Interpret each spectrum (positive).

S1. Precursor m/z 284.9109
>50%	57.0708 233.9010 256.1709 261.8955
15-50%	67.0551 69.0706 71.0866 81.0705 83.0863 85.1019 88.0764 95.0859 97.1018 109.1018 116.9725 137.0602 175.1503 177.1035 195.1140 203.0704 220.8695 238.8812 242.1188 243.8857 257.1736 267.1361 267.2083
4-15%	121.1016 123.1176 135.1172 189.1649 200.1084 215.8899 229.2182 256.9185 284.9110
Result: Low-mass fragments fit 83.0863 C6H11+, 81.0705 C6H9+, 69.0706 C5H9+, 67.0551 C5H7+, 57.0708 C4H9+. Elutes at 807 s.

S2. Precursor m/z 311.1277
>50%	311.1293 [C19H19O4+ (precursor)]
15-50%	72.0452
4-15%	55.0550 [C4H7+] 57.0706 [C4H9+] 67.0548 [C5H7+] 69.0708 [C5H9+] 71.0861 [C5H11+] 81.0707 [C6H9+] 83.0864 [C6H11+] 95.0860 [C7H11+] 97.1015 [C7H13+] 109.1015 [C8H13+] 114.0915 128.1071 135.1166 227.0710 [C14H11O3+ loss of C5H8O] 255.0668 [C15H11O4+ loss of C4H8] 270.2798 282.0882 283.1341 [C18H19O3+ loss of CO] 293.2101 296.1035
<4%	85.0654 [C5H9O+] 85.1017 93.0704 [C7H9+] 99.0811 [C6H11O+] 111.0807 [C7H11O+] 111.1176 121.1017 [C9H13+] 123.1170 142.1235 152.1074 156.1385 161.1329 246.9500 247.0484
Result: Tentative composition C19H19O4+. This spectrum alone may not be enough to confirm it. (p = 0.78). Elutes at 807 s.
Candidates for C19H18O4 [M+H]+, with the chance of each: O=C1CCc2ccc(O)c(c2)-c2cc(ccc2O)CCC2OC12 (0.13); O=C1C=CCCc2ccc(O)c(c2)-c2cc(ccc2O)CC1O (0.05); O=C1Cc2ccc(O)c(c2)-c2cc(ccc2O)CCCC2OC12 (0.03); none of these (0.79)

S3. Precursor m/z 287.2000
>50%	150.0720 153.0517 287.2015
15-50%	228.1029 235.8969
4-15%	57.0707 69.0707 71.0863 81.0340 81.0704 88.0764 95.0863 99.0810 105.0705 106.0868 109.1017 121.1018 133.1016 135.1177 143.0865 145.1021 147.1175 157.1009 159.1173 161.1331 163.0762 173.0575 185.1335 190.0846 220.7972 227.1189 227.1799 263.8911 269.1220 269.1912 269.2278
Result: Low-mass fragments fit 161.1331 C12H17+, 159.1173 C12H15+, 147.1175 C11H15+, 145.1021 C11H13+, 143.0865 C11H11+, 135.1177 C10H15+, 133.1016 C10H13+, 121.1018 C9H13+, 109.1017 C8H13+, 105.0705 C8H9+, 99.0810 C6H11O+, 95.0863 C7H11+, 81.0704 C6H9+, 81.0340 C5H5O+, 71.0863 C5H11+, 69.0707 C5H9+, 57.0707 C4H9+. Elutes at 807 s.

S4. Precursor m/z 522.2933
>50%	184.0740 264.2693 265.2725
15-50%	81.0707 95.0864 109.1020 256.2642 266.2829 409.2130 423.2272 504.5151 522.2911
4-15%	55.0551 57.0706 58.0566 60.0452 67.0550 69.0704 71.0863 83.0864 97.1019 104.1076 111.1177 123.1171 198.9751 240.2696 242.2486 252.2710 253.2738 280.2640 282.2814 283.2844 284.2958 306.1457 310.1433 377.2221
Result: Low-mass fragments fit 123.1171 C9H15+, 111.1177 C8H15+, 109.1020 C8H13+, 104.1076 C5H14NO+, 97.1019 C7H13+, 95.0864 C7H11+, 83.0864 C6H11+, 81.0707 C6H9+, 71.0863 C5H11+, 69.0704 C5H9+, 67.0550 C5H7+, 60.0452 C2H6NO+, 57.0706 C4H9+, 55.0551 C4H7+. Elutes at 808 s.

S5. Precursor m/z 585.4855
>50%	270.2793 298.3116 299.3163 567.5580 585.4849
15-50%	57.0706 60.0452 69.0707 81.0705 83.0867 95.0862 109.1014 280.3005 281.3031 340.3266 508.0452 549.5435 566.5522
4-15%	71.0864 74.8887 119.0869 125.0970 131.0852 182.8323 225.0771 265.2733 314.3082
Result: Low-mass fragments fit 125.0970 C8H13O+, 109.1014 C8H13+, 95.0862 C7H11+, 81.0705 C6H9+, 71.0864 C5H11+, 69.0707 C5H9+, 60.0452 C2H6NO+, 57.0706 C4H9+. Elutes at 808 s.

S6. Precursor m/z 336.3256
>50%	67.0552 [C5H7+] 69.0707 [C5H9+] 81.0707 [C6H9+] 93.0706 [C7H9+] 95.0863 [C7H11+] 109.1017 [C8H13+] 121.1020 [C9H13+] 135.1173 [C10H15+] 290.1550
15-50%	55.0551 [C4H7+] 57.0341 [C3H5O+] 57.0705 [C4H9+] 79.0548 [C6H7+] 83.0863 [C6H11+] 91.0547 [C7H7+] 97.1019 [C7H13+] 107.0862 [C8H11+] 119.0857 [C9H11+] 123.1174 [C9H15+] 133.1012 [C10H13+] 147.1169 [C11H15+] 149.1329 [C11H17+] 319.2338 319.3012 [C22H39O+ loss of NH3] 336.3302 [C22H42NO+ (precursor)]
4-15%	105.0701 [C8H9+] 109.0650 [C7H9O+] 111.0810 [C7H11O+] 111.1174 [C8H15+] 137.1324 [C10H17+] 161.1324 [C12H17+] 163.1473 165.1108 277.2174 283.2077 291.1581
Result: A weak lead: FA 22:2 amide, C22H41NO, [M+H]+. (p = 0.59). Elutes at 808 s.

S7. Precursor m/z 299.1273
>50%	57.0707 [C4H9+] 254.1545
15-50%	57.0343 [C3H5O+] 69.0708 [C5H9+] 71.0864 [C5H11+] 81.0706 [C6H9+] 83.0863 [C6H11+] 85.1020 [C6H13+] 95.0862 [C7H11+] 109.1018 [C8H13+] 198.0922
4-15%	55.0550 [C4H7+] 67.0550 [C5H7+] 83.0498 [C5H7O+] 97.1017 [C7H13+] 111.1172 123.1179 137.1327 154.0858 175.0394 [C10H7O3+] 186.0918 187.0760 [C12H11O2+] 187.1111 203.1070 [C13H15O2+ loss of C5H4O2] 213.1269 215.1064 225.2212 231.1022 [C14H15O3+ loss of C4H4O] 243.2330 254.1854 255.1385 [C17H19O2+ loss of CO2] 257.1176 [C16H17O3+ loss of C2H2O]
Result: Tentative composition C18H19O4+. (p = 0.72). Elutes at 809 s.

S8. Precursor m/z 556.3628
>50%	60.0453 [C2H6NO+] 538.5218
15-50%	81.0708 [C6H9+] 95.0864 [C7H11+] 102.0921 [C5H12NO+] 252.2691 [C17H34N+] 266.2847 [C18H36N+] 270.2801 [C17H36NO+] 282.2802 [C18H36NO+] 284.2958 [C18H38NO+] 300.2915 [C18H38NO2+] 520.5104 556.3651 [C33H50NO6+ (precursor)]
4-15%	57.0707 [C4H9+] 67.0549 [C5H7+] 69.0706 [C5H9+] 71.0863 [C5H11+] 83.0862 [C6H11+] 97.1018 [C7H13+] 109.1018 [C8H13+] 111.1172 [C8H15+] 123.1169 [C9H15+] 254.2480 254.2818 264.2693 [C18H34N+] 268.2643 [C17H34NO+] 302.3055 312.2917 [C19H38NO2+] 318.2996 326.3058 [C20H40NO2+]
Result: Tentative composition C33H50NO6+. This spectrum alone may not be enough to confirm it. (p = 0.64). Elutes at 809 s.

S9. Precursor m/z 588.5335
>50%	264.2699 [C18H34N+] 306.2813 [C20H36NO+]
15-50%	62.0609 [C2H8NO+] 81.0703 [C6H9+] 83.0866 [C6H11+] 95.0863 [C7H11+] 123.9937 305.2493 [C20H33O2+] 306.2462 316.0183 528.6107 556.4807
Result: Likely the lipid Cer 36:1;O2 (C36H71NO3, [M+Na]+). This ion alone may not settle the call. (p = 0.74). Elutes at 810 s.

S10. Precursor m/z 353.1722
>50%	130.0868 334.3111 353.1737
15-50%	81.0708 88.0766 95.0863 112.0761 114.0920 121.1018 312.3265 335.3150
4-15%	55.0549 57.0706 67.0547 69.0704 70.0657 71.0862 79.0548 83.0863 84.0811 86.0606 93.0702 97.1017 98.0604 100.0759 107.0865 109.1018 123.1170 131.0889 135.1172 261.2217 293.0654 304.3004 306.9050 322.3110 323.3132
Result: Low-mass fragments fit 135.1172 C10H15+, 130.0868 C6H12NO2+, 123.1170 C9H15+, 121.1018 C9H13+, 114.0920 C6H12NO+, 112.0761 C6H10NO+, 109.1018 C8H13+, 107.0865 C8H11+, 100.0759 C5H10NO+, 98.0604 C5H8NO+, 97.1017 C7H13+, 95.0863 C7H11+, 93.0702 C7H9+, 88.0766 C4H10NO+, 86.0606 C4H8NO+, 84.0811 C5H10N+, 83.0863 C6H11+, 81.0708 C6H9+, 79.0548 C6H7+, 71.0862 C5H11+, 70.0657 C4H8N+, 69.0704 C5H9+, 67.0547 C5H7+, 57.0706 C4H9+, 55.0549 C4H7+. Elutes at 810 s.

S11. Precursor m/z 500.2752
>50%	195.0034 [C3H9NaO6P+] 242.1547 [C16H20NO+]
4-15%	256.1698 [C17H22NO+] 262.2531 [C18H32N+] 270.1494 [C17H20NO2+] 306.2804 [C20H36NO+] 403.2571
Result: Likely formula C23H44NO7P ([M+Na]+, ion C23H44NNaO7P+). A better scan would help confirm this. (p = 0.74). Elutes at 811 s.
Candidates for C23H44NO7P [M+Na]+, with the chance of each: GP-NAE 18:2, CCCCCC=CCC=CCCCCCCCC(=O)NCCOP(=O)(O)OCC(O)CO (0.17); none of these (0.83)

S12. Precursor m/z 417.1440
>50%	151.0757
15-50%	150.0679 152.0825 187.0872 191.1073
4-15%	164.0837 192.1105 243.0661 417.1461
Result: Tentative formulas, best first: C16H25N4O7S+, score 0.16. Low-mass fragments fit 152.0825 C7H10N3O+. Elutes at 811 s.

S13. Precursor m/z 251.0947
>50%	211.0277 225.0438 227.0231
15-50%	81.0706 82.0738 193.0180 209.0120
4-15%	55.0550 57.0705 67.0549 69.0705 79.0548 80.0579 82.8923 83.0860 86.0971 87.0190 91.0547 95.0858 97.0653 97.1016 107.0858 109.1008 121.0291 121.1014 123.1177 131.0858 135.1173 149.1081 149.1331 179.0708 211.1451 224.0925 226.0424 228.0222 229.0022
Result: Low-mass fragments fit 149.1081 C9H13N2+, 135.1173 C10H15+, 131.0858 C10H11+, 123.1177 C9H15+, 121.1014 C9H13+, 107.0858 C8H11+, 97.1016 C7H13+, 97.0653 C6H9O+, 95.0858 C7H11+, 86.0971 C5H12N+, 83.0860 C6H11+, 81.0706 C6H9+, 79.0548 C6H7+, 69.0705 C5H9+, 67.0549 C5H7+, 57.0705 C4H9+, 55.0550 C4H7+. Elutes at 812 s.

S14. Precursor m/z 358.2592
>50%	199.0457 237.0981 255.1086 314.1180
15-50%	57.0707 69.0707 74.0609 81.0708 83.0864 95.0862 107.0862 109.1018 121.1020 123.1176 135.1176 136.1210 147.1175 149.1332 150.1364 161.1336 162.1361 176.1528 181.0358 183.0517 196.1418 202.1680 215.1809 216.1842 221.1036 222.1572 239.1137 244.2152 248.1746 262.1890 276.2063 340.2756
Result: Tentative composition C19H36NO5+. A better scan would help confirm this. Elutes at 812 s.

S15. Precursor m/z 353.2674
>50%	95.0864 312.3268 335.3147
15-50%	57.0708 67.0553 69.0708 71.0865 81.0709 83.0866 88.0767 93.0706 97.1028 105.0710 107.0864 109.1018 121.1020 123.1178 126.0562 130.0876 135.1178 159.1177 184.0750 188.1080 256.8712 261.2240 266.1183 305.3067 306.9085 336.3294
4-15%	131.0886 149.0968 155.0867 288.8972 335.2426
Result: Tentative composition C21H37O4+. A better scan would help confirm this. Elutes at 813 s.

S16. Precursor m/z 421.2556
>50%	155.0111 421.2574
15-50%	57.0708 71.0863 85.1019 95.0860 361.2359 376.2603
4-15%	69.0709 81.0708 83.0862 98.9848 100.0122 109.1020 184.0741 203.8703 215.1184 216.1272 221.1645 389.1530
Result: Tentative formulas, best first: C22H38NaO6+, score 0.31. Precursor loses C2H4O2 to 361.2359. Low-mass fragments fit 109.1020 C8H13+, 95.0860 C7H11+, 85.1019 C6H13+, 83.0862 C6H11+, 81.0708 C6H9+, 71.0863 C5H11+, 57.0708 C4H9+. Elutes at 813 s.

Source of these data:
Source given for the study: cereal vinegar sediment (food)
Acquired on: Q Exactive HF-X
Extract: 80% methanol
Material: cereal vinegar sediment
Method: positive mode, HSS T3, Q Exactive HF-X
Data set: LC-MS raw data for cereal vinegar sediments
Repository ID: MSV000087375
